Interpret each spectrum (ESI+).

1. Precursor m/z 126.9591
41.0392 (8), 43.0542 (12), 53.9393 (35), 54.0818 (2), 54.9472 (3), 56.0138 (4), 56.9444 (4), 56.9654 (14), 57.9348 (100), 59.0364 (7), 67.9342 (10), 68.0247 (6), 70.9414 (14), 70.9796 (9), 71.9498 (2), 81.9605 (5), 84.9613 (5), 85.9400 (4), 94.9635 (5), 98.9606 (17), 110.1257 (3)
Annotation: Reads as inorganic or metal-containing ion. Confidence 0.80.

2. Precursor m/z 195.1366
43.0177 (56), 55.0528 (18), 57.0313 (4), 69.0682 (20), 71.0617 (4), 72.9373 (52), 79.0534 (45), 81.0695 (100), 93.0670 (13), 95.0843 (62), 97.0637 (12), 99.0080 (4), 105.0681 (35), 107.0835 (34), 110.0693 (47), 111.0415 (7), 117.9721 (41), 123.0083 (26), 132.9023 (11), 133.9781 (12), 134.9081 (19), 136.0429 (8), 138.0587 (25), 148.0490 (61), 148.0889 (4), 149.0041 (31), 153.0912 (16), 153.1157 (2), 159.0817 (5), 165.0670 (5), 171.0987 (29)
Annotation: Best ion formula, uncertain: C12H19O2+. Much of the strong signal is not assigned to this ion.

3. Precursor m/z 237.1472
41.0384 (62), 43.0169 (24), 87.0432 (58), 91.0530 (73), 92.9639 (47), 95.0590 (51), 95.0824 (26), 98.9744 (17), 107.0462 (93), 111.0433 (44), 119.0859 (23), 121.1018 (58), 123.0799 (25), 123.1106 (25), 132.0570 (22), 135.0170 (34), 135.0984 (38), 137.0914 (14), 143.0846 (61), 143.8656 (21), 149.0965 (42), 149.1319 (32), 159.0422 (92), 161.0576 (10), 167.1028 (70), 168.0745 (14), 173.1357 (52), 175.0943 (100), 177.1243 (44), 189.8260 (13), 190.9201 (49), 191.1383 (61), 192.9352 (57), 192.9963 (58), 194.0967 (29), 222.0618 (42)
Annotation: Small ions: 149.1319 C11H17+, 149.0965 C10H13O+, 119.0859 C9H11+, 87.0432 C4H7O2+, 43.0169 C2H3O+, 41.0384 C3H5+. No confident formula. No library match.

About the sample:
Source: Homo sapiens
Acquired on: 6545 Q-TOF LC/MS
Project: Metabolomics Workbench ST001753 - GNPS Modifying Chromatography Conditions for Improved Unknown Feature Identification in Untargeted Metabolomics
Tags: GNPS
Accession: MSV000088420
